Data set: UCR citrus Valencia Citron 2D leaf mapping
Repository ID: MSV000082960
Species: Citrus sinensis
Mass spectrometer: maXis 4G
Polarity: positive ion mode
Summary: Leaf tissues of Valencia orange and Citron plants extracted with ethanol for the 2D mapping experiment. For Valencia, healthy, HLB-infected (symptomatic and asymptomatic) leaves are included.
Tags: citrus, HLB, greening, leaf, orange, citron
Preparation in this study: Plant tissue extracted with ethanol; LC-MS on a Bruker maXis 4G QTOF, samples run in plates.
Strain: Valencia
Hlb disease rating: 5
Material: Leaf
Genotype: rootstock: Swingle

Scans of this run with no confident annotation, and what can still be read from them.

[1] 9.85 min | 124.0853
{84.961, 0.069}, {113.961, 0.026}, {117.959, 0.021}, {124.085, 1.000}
Likely inorganic or metal-containing ion. A better scan would help confirm this. Estimated probability 0.77.

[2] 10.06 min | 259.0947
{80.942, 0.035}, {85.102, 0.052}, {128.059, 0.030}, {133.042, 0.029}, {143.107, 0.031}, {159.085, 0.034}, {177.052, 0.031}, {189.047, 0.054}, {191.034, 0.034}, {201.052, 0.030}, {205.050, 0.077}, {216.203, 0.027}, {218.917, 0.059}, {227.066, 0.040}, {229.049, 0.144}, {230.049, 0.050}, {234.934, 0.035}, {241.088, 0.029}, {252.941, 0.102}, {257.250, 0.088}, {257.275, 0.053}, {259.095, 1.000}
Ion formula C15H15O4+; adduct and structure open. A better scan would help confirm this.

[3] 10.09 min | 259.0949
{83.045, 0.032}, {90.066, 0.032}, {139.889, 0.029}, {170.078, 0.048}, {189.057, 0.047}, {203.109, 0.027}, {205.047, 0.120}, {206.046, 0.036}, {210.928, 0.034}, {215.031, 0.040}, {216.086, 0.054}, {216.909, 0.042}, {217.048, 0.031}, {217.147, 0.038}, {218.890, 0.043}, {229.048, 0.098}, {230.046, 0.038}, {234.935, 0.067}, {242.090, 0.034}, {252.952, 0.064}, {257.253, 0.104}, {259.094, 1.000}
Ion formula C15H15O4+; adduct and structure open. A better scan would help confirm this.
